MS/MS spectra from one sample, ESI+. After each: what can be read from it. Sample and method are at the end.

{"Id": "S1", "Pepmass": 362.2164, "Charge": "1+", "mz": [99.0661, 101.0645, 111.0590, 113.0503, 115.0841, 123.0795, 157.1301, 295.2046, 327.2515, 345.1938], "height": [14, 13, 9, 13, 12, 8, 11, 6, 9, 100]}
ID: Composition C17H32NO7+; not identified further. A better scan would help confirm this. RT 451 s.

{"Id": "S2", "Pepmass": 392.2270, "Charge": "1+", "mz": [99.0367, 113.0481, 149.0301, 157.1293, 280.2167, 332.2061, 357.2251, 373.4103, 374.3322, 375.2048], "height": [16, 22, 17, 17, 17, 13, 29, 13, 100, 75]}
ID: Best ion formula, uncertain: C18H34NO8+. A better scan would help confirm this. RT 464 s.

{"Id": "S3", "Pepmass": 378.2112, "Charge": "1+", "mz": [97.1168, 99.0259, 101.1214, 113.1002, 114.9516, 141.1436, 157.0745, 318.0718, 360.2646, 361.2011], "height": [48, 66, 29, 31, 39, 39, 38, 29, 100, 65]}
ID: Best ion formula, uncertain: C17H32NO8+. A better scan would help confirm this. RT 516 s.

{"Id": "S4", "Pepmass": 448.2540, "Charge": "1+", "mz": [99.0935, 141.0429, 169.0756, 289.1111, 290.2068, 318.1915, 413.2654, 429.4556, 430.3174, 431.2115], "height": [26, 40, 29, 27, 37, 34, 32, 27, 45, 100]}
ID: Unassigned. RT 437 s.

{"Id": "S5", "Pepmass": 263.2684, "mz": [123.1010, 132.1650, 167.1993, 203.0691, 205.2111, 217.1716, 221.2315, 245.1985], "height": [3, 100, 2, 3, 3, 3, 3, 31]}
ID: Best ion formula, uncertain: C14H35N2O2+. A better scan would help confirm this. Much of the strong signal is not assigned to this ion. RT 454 s.

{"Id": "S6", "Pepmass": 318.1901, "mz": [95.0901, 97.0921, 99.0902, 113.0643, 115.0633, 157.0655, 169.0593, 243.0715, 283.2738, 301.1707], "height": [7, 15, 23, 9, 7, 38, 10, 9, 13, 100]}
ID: Composition C15H28NO6+; not identified further. A better scan would help confirm this. RT 452 s.

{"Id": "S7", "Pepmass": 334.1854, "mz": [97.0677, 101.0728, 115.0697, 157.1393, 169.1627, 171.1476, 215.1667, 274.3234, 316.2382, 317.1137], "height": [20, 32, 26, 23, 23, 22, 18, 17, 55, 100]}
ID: Best ion formula, uncertain: C15H28NO7+. A better scan would help confirm this. RT 461 s.

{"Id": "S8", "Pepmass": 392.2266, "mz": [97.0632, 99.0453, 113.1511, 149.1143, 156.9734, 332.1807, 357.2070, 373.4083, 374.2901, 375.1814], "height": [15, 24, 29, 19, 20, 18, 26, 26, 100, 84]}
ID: Best ion formula, uncertain: C18H34NO8+. A better scan would help confirm this. RT 504 s.

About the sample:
MS platform: LTQ Velos ETD
Method: LC-MS/MS lipidomics positive mode
Run type: blank
Study: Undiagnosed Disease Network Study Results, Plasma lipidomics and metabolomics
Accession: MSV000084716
